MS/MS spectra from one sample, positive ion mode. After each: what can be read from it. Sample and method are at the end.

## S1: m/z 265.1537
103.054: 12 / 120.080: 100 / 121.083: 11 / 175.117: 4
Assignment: [M+H]+ of C14H20N2O3; probably Phenylalanylvaline, CC(C)C(NC(=O)C(N)Cc1ccccc1)C(=O)O or a near isomer. Likely class: Carboxylic acids and derivatives. Confidence 0.77. It comes off at 92 s.
Ranked candidates for C14H20N2O3 [M+H]+: Phenylalanylvaline, CC(C)C(NC(=O)C(N)Cc1ccccc1)C(=O)O (0.77) | other (0.23)
Peak formulas, by exact mass: m/z 103.054 C8H7+ loss of C6H14N2O3

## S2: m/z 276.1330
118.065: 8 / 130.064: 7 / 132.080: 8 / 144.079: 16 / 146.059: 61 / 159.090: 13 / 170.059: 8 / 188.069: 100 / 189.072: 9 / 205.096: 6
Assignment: [M+H]+ of C14H17N3O3; probably Alanyl-tryptophan, CC(N)C(=O)NC(Cc1c[nH]c2ccccc12)C(=O)O or a near isomer. Likely class: Carboxylic acids and derivatives. Confidence 0.71. It comes off at 94 s.
Ranked candidates for C14H17N3O3 [M+H]+: Alanyl-tryptophan, CC(N)C(=O)NC(Cc1c[nH]c2ccccc12)C(=O)O (0.71) | other (0.29)
Peak formulas, by exact mass: m/z 118.065 C8H8N+ loss of C6H10N2O3 | m/z 132.080 C9H10N+ loss of C5H8N2O3 | m/z 146.059 C9H8NO+ loss of C5H10N2O2 | m/z 159.090 C10H11N2+ loss of C4H7NO3 | m/z 170.059 C11H8NO+ loss of C3H10N2O2 | m/z 188.069 C11H10NO2+ loss of C3H8N2O | m/z 205.096 C11H13N2O2+ loss of C3H5NO

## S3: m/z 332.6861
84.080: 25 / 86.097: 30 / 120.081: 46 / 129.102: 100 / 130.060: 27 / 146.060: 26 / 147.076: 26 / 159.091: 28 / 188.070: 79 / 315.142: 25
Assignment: Low-mass fragments fit 86.097 C5H12N+, 84.080 C5H10N+. Commonly read as 86.097 (leucine or isoleucine immonium), 84.080 (lysine or pipecolate immonium), though other structures fit. No formula scored well. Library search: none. It comes off at 95 s.

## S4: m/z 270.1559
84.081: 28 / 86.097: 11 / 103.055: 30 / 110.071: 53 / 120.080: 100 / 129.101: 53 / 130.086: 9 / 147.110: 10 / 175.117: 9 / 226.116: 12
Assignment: Low-mass fragments fit 103.055 C8H7+, 86.097 C5H12N+, 84.081 C5H10N+. Commonly read as 84.081 (lysine or pipecolate immonium), though other structures fit. No formula scored well. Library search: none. It comes off at 95 s.

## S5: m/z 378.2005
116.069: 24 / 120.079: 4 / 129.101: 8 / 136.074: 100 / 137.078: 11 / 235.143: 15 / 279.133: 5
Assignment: [M+H]+ of C19H27N3O5; probably Tyr-Val-Pro, CC(C)C(NC(=O)C(N)Cc1ccc(O)cc1)C(=O)N1CCCC1C(=O)O or a near isomer. Likely class: Carboxylic acids and derivatives. Confidence 0.78. It comes off at 97 s.
Ranked candidates for C19H27N3O5 [M+H]+: Tyr-Val-Pro, CC(C)C(NC(=O)C(N)Cc1ccc(O)cc1)C(=O)N1CCCC1C(=O)O (0.78) | other (0.22)
Peak formulas, by exact mass: m/z 116.069 C5H10NO2+ | m/z 235.143 C13H19N2O2+ loss of C6H9NO3 | m/z 279.133 C14H19N2O4+ loss of C5H9NO

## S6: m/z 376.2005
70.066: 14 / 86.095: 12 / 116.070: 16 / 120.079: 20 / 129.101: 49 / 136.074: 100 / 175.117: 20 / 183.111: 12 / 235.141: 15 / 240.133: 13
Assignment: Low-mass fragments fit 116.070 C5H10NO2+, 86.095 C5H12N+, 70.066 C4H8N+. No formula scored well. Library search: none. It comes off at 100 s.

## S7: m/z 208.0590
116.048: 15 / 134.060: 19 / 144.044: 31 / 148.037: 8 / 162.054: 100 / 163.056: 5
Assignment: Mass differences fit CH2O2 to 162.054, CH2O2 + H2O to 144.044. No formula scored well. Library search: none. It comes off at 101 s.

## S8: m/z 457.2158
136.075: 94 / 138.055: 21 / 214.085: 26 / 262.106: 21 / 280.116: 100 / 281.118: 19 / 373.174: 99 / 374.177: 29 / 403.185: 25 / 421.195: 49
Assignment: Likely formula C21H32N2O9 ([M+H]+, ion C21H33N2O9+). Likely class: Carboxylic acids and derivatives. Confidence 0.90. It comes off at 101 s.
Peak formulas, by exact mass: m/z 136.075 C8H10NO+ | m/z 138.055 C7H8NO2+ | m/z 214.085 C13H12NO2+ | m/z 262.106 C14H16NO4+ loss of C7H17NO5 | m/z 421.195 C21H29N2O7+ loss of 2 H2O

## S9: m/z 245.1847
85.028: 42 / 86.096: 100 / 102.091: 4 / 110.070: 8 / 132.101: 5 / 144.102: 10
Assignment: [M+H]+ of C12H24N2O3; a weak lead is Leucylleucine, CC(C)CC(N)C(=O)NC(CC(C)C)C(=O)O or something close to it. Likely class: Carboxylic acids and derivatives. Confidence 0.55. It comes off at 103 s.
Ranked candidates for C12H24N2O3 [M+H]+: Leucylleucine, CC(C)CC(N)C(=O)NC(CC(C)C)C(=O)O (0.55) | H-Leu-Ile-OH, CCC(C)C(NC(=O)C(N)CC(C)C)C(=O)O (0.05) | H-Ile-Leu-OH, CCC(C)C(N)C(=O)NC(CC(C)C)C(=O)O (0.04) | Isoleucylisoleucine, CCC(C)C(N)C(=O)NC(C(=O)O)C(C)CC (0.03) | other (0.33)
Peak formulas, by exact mass: m/z 85.028 C4H5O2+ loss of C8H20N2O | m/z 86.096 C5H12N+ loss of C7H13NO3 | m/z 102.091 C5H12NO+ loss of C7H13NO2 | m/z 132.101 C6H14NO2+ loss of C6H11NO | m/z 144.102 C7H14NO2+ loss of C5H11NO

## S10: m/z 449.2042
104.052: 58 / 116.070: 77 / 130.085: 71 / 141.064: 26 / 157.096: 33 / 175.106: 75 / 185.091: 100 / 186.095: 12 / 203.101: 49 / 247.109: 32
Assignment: Ion formula C18H33N4O7S+; adduct and structure open. Likely class: Carboxylic acids and derivatives. Confidence 1.00. It comes off at 110 s.
Peak formulas, by exact mass: m/z 104.052 C4H10NS+ | m/z 157.096 C7H13N2O2+ | m/z 203.101 C8H15N2O4+ | m/z 247.109 C10H19N2O3S+

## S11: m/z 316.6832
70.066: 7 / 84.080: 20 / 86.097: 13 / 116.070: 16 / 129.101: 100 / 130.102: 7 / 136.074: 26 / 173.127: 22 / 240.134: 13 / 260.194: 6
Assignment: Low-mass fragments fit 116.070 C5H10NO2+, 86.097 C5H12N+, 84.080 C5H10N+, 70.066 C4H8N+. Commonly read as 84.080 (lysine or pipecolate immonium), though other structures fit. No formula scored well. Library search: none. It comes off at 110 s.

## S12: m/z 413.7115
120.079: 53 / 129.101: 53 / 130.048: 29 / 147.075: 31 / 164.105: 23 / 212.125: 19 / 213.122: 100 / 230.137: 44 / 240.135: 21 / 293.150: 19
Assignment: No formula scored well. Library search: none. It comes off at 112 s.

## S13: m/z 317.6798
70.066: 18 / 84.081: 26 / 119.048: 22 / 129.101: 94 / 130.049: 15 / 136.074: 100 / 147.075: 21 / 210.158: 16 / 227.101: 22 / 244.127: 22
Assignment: Low-mass fragments fit 84.081 C5H10N+, 70.066 C4H8N+. Commonly read as 84.081 (lysine or pipecolate immonium), 70.066 (proline immonium), though other structures fit. No formula scored well. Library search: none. It comes off at 115 s.

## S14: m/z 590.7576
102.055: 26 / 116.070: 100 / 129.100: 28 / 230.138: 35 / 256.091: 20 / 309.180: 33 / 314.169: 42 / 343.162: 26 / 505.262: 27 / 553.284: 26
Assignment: Low-mass fragments fit 116.070 C5H10NO2+, 102.055 C4H8NO2+. No formula scored well. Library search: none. It comes off at 116 s.

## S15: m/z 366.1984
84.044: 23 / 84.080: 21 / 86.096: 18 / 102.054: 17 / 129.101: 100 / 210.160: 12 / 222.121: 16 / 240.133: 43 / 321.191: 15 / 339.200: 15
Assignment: Low-mass fragments fit 102.054 C4H8NO2+, 86.096 C5H12N+, 84.080 C5H10N+. Commonly read as 86.096 (leucine or isoleucine immonium), 84.080 (lysine or pipecolate immonium), though other structures fit. No formula scored well. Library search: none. It comes off at 121 s.

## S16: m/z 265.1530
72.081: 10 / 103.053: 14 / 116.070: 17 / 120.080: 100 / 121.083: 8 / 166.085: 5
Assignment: Likely formula C14H20N2O3 ([M+H]+, ion C14H21N2O3+). Likely class: Carboxylic acids and derivatives. Confidence 0.97. It comes off at 126 s.
Ranked candidates for C14H20N2O3 [M+H]+: Valylphenylalanine, CC(C)C(N)C(=O)NC(Cc1ccccc1)C(=O)O (0.10) | other (0.90)
Peak formulas, by exact mass: m/z 72.081 C4H10N+ loss of C10H11NO3 | m/z 103.053 C8H7+ loss of C6H14N2O3 | m/z 116.070 C5H10NO2+ loss of C9H11NO | m/z 166.085 C9H12NO2+ loss of C5H9NO

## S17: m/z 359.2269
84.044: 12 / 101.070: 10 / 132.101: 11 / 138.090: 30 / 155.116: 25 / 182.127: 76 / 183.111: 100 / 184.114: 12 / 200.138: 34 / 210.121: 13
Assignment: [M+H]+ of C16H30N4O5; a weak lead is Gln-Val-Leu, CC(C)CC(NC(=O)C(NC(=O)C(N)CCC(N)=O)C(C)C)C(=O)O or something close to it. Likely class: Carboxylic acids and derivatives. Confidence 0.52. It comes off at 131 s.
Ranked candidates for C16H30N4O5 [M+H]+: Gln-Val-Leu, CC(C)CC(NC(=O)C(NC(=O)C(N)CCC(N)=O)C(C)C)C(=O)O (0.37) | Gln-Val-Ile, CCC(C)C(NC(=O)C(NC(=O)C(N)CCC(N)=O)C(C)C)C(=O)O (0.11) | other (0.52)
Peak formulas, by exact mass: m/z 84.044 C4H6NO+ | m/z 101.070 C4H9N2O+ | m/z 182.127 C9H16N3O+ loss of C7H15NO4 | m/z 183.111 C9H15N2O2+ loss of C7H16N2O3

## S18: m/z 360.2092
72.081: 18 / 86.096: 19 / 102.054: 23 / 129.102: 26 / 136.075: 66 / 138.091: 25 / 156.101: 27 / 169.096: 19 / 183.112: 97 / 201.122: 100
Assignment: Low-mass fragments fit 102.054 C4H8NO2+, 86.096 C5H12N+, 72.081 C4H10N+. Commonly read as 86.096 (leucine or isoleucine immonium), though other structures fit. No formula scored well. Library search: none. It comes off at 137 s.

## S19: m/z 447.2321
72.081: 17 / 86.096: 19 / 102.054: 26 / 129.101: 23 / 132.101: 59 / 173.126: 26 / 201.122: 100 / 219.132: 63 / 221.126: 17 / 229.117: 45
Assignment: Low-mass fragments fit 102.054 C4H8NO2+, 86.096 C5H12N+, 72.081 C4H10N+. Commonly read as 86.096 (leucine or isoleucine immonium), though other structures fit. No formula scored well. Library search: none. It comes off at 138 s.

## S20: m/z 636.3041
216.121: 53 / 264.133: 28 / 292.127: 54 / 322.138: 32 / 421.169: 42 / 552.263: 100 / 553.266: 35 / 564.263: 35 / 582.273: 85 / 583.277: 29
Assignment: Mass differences fit 3 H2O to 582.273. No formula scored well. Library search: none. It comes off at 138 s.

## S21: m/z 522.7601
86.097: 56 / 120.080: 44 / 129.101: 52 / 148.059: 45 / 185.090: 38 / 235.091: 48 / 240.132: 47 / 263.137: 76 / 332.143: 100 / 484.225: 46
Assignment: Low-mass fragments fit 86.097 C5H12N+. Commonly read as 86.097 (leucine or isoleucine immonium), though other structures fit. No formula scored well. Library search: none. It comes off at 138 s.

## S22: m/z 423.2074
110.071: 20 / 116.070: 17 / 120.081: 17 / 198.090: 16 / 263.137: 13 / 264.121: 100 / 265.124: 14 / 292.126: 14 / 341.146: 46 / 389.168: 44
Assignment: Low-mass fragments fit 116.070 C5H10NO2+. No formula scored well. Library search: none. It comes off at 139 s.

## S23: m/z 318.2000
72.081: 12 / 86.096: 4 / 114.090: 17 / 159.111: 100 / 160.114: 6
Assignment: Likely formula C14H27N3O5 ([M+H]+, ion C14H28N3O5+). It comes off at 141 s.

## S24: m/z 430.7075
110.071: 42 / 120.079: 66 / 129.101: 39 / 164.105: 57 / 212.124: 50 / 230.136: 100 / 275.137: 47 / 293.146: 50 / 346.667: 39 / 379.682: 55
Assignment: No formula scored well. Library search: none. It comes off at 143 s.

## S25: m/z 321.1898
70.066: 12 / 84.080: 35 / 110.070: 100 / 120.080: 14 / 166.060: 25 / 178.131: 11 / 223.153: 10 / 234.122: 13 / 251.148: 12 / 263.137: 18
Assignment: Low-mass fragments fit 84.080 C5H10N+, 70.066 C4H8N+. Commonly read as 84.080 (lysine or pipecolate immonium), though other structures fit. No formula scored well. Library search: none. It comes off at 144 s.

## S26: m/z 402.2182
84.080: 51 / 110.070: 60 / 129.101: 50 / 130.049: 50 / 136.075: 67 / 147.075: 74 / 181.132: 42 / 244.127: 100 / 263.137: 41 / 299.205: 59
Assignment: Low-mass fragments fit 84.080 C5H10N+. Commonly read as 84.080 (lysine or pipecolate immonium), though other structures fit. No formula scored well. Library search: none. It comes off at 144 s.

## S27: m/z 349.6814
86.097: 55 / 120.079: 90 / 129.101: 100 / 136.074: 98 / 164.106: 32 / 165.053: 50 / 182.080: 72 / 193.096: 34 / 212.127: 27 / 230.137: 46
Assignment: Low-mass fragments fit 86.097 C5H12N+. Commonly read as 86.097 (leucine or isoleucine immonium), though other structures fit. No formula scored well. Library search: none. It comes off at 145 s.

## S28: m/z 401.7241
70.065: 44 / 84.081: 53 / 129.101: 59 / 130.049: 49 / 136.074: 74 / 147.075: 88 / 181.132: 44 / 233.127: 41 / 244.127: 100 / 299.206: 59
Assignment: Low-mass fragments fit 147.075 C5H11N2O3+, 84.081 C5H10N+, 70.065 C4H8N+. Commonly read as 84.081 (lysine or pipecolate immonium), 70.065 (proline immonium), though other structures fit. No formula scored well. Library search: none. It comes off at 145 s.

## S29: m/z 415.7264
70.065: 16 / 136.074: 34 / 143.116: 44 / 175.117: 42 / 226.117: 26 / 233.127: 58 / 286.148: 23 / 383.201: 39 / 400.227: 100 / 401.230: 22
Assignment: Low-mass fragments fit 70.065 C4H8N+. Commonly read as 70.065 (proline immonium), though other structures fit. No formula scored well. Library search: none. It comes off at 146 s.

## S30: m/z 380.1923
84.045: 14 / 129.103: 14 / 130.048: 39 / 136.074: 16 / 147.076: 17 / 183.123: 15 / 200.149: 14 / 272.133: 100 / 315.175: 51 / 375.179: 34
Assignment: Low-mass fragments fit 147.076 C5H11N2O3+, 84.045 C4H6NO+. No formula scored well. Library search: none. It comes off at 146 s.

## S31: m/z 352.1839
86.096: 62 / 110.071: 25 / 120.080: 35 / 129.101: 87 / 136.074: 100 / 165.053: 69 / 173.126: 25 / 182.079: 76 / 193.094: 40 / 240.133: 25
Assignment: Low-mass fragments fit 86.096 C5H12N+. Commonly read as 86.096 (leucine or isoleucine immonium), though other structures fit. No formula scored well. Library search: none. It comes off at 146 s.

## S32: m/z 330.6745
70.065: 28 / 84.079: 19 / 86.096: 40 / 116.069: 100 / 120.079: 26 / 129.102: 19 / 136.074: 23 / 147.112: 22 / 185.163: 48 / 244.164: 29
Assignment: Low-mass fragments fit 116.069 C5H10NO2+, 86.096 C5H12N+, 70.065 C4H8N+. Commonly read as 86.096 (leucine or isoleucine immonium), 70.065 (proline immonium), though other structures fit. No formula scored well. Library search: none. It comes off at 147 s.

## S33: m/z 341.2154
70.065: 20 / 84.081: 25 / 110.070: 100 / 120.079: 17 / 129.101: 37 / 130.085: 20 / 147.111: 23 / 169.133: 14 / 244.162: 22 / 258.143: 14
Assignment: Low-mass fragments fit 84.081 C5H10N+, 70.065 C4H8N+. Commonly read as 84.081 (lysine or pipecolate immonium), 70.065 (proline immonium), though other structures fit. No formula scored well. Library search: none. It comes off at 148 s.

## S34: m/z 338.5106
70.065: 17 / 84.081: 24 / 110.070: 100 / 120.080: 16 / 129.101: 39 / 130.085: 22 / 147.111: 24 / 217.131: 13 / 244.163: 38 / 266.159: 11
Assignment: Low-mass fragments fit 84.081 C5H10N+, 70.065 C4H8N+. Commonly read as 84.081 (lysine or pipecolate immonium), 70.065 (proline immonium), though other structures fit. No formula scored well. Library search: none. It comes off at 148 s.

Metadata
Organism or sample type: Mus musculus
MS platform: impact
Sample: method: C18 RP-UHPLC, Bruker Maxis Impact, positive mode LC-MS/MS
